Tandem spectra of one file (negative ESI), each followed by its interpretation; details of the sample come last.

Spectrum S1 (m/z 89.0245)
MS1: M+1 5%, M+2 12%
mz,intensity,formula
43.0190,470,C2H3O-
83.0353,88,
84.7466,96,
89.0245,999,C3H5O3- precursor
Result: The ion is C3H5O3-. This scan alone may not settle the call. tR 12.6 min. Collision energy 77.

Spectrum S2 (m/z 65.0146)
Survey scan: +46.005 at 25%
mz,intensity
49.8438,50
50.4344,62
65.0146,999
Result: The ion is C3HN2-. This scan alone may not settle the call. tR 12.6 min. Collision energy 77.

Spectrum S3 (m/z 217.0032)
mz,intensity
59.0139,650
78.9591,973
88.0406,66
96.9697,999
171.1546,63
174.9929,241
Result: Reads as inorganic or metal-containing ion. This scan alone may not settle the call. The spectrum may be mixed. tR 12.6 min. Collision energy 77.

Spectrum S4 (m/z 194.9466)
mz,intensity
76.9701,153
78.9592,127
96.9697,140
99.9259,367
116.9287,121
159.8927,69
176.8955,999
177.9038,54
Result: Reads as inorganic or metal-containing ion. The spectrum may be mixed. tR 12.6 min. Collision energy 77.

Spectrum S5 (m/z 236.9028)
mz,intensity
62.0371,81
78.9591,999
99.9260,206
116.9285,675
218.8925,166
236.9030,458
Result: Reads as inorganic or metal-containing ion. The spectrum may be mixed. tR 12.5 min. Collision energy 77.

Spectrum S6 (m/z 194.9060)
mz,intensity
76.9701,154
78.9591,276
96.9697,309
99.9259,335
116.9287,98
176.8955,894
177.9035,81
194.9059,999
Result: Reads as inorganic or metal-containing ion. tR 12.6 min. Collision energy 77.

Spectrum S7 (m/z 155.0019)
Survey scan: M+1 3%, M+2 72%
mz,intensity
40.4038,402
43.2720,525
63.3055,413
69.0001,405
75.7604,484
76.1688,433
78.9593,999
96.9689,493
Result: Ion formula probably C3H7O5S-. This scan alone may not settle the call. Some main peaks are unassigned, so the spectrum may be mixed. tR 12.6 min. Collision energy 77.

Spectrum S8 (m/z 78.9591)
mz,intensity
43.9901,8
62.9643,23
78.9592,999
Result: Ion formula probably CClO2-. This scan alone may not settle the call. tR 12.6 min. Collision energy 77.

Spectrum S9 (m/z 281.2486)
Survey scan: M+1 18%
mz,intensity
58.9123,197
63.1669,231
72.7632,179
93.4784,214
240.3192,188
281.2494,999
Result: The ion is C18H33O2-. This scan alone may not settle the call. Some main peaks are unassigned, so the spectrum may be mixed. tR 12.6 min. Collision energy 77.

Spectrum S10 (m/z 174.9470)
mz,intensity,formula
78.9592,999,O3P-
174.9473,63,CH4O6PS- precursor
Result: Ion formula probably CH4O6PS-. This scan alone may not settle the call. tR 12.6 min. Collision energy 77.

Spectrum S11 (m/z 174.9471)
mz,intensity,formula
78.9592,999,O3P-
Result: Ion formula probably CH4O6PS-. This scan alone may not settle the call. tR 12.5 min. Collision energy 77.

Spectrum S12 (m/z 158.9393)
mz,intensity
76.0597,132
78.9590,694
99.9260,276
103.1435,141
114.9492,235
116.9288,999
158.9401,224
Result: Reads as metal adduct ion. The spectrum may be mixed. tR 12.5 min. Collision energy 77.

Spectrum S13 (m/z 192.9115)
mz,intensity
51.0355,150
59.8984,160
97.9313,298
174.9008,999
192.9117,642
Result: Reads as inorganic or metal-containing ion. tR 12.6 min. Collision energy 77.

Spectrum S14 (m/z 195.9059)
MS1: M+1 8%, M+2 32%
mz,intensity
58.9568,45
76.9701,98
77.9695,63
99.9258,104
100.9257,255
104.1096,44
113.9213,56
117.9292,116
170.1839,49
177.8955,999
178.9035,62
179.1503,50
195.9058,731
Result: Reads as inorganic or metal-containing ion. tR 12.6 min. Collision energy 77.

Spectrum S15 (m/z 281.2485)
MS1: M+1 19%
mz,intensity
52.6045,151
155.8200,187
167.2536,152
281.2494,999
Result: The ion is C18H33O2-. This scan alone may not settle the call. tR 12.5 min. Collision energy 77.

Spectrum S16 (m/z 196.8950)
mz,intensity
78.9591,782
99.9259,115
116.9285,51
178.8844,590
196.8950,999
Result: Reads as inorganic or metal-containing ion. tR 12.5 min. Collision energy 77.

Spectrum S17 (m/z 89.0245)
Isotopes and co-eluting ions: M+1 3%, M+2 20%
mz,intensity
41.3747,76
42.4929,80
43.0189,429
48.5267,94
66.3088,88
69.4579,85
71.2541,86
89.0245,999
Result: The ion is C3H5O3-. This scan alone may not settle the call. tR 12.5 min. Collision energy 77.

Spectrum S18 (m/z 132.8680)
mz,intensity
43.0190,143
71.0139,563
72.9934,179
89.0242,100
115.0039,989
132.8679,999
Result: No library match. Formula: undetermined. The spectrum may be mixed. tR 12.6 min. Collision energy 77.

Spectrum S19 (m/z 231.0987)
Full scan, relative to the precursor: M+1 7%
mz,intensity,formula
90.9650,196,
131.0828,999,C5H11N2O2-
151.0880,263,C8H11N2O-
Result: Tentatively N2-Succinyl-ornithine, NCCCC(NC(=O)CCC(=O)O)C(=O)O (C9H16N2O5, [M-H]-). Class: Carboxylic acids and derivatives. tR 12.5 min. Collision energy 77.
Possible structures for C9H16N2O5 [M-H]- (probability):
- N2-Succinyl-ornithine, NCCCC(NC(=O)CCC(=O)O)C(=O)O, p=0.56
- not listed, p=0.44

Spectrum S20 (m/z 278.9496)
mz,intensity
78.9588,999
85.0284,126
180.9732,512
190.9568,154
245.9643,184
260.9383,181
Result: Reads as inorganic or metal-containing ion. tR 12.5 min. Collision energy 77.

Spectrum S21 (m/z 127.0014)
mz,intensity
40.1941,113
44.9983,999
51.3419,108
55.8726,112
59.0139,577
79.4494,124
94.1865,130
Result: Likely salt cluster ion: C3H4O4Na-. tR 12.6 min. Collision energy 77.

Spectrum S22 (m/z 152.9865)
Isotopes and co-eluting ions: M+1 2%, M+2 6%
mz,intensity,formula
71.0141,130,C3H3O2-
79.9575,47,
80.9653,999,HO3S-
152.9868,558,C3H5O5S- precursor
Result: Tentatively 3-Sulfopropanoic acid, O=C(O)CCS(=O)(=O)O (C3H6O5S, [M-H]-). Class: Organic sulfonic acids and derivatives. tR 12.5 min. Collision energy 77.
Possible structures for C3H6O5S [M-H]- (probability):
- 3-Sulfopropanoic acid, O=C(O)CCS(=O)(=O)O, p=0.58
- 3-hydroxy-2-oxopropane-1-sulfonic acid, O=C(CO)CS(=O)(=O)O, p=0.05
- not listed, p=0.37

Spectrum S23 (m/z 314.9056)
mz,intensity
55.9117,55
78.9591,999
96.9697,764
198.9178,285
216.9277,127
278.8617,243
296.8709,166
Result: Reads as inorganic or metal-containing ion. tR 12.5 min. Collision energy 77.

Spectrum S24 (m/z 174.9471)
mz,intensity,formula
62.3524,41,
70.6692,40,
78.9591,999,O3P-
Result: Ion formula probably CH4O6PS-. This scan alone may not settle the call. tR 12.6 min. Collision energy 77.

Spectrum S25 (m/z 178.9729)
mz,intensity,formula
44.5602,59,
67.8519,55,
78.9591,999,O3P-
96.9698,561,H2O4P-
129.3537,61,
Result: Ion formula probably C2H5NaO6P-. This ion alone may not settle the call. The spectrum may be mixed. tR 12.6 min. Collision energy 77.

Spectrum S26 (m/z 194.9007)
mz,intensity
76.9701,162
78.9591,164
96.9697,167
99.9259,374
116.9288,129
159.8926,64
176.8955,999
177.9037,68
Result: Reads as inorganic or metal-containing ion. The spectrum may be mixed. tR 12.6 min. Collision energy 77.

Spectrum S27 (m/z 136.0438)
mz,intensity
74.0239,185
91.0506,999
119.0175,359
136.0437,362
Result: Ion formula probably C4H10NO2S-. tR 12.6 min. Collision energy 77.

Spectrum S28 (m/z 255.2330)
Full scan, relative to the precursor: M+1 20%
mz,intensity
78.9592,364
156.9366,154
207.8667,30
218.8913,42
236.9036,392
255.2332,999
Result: Ion formula probably C16H31O2-. tR 12.5 min. Collision energy 77.

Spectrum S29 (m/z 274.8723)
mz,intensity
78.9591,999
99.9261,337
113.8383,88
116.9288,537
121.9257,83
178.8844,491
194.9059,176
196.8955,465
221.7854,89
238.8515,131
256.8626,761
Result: Reads as inorganic or metal-containing ion. tR 12.5 min. Collision energy 77.

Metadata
Species: Escherichia coli
Instrument: Thermo Orbitrap Exploris 240
Run details: material: bacterial cell pellet; time: 4 h; treatment: untreated growth control; strain: clinical isolate
Study: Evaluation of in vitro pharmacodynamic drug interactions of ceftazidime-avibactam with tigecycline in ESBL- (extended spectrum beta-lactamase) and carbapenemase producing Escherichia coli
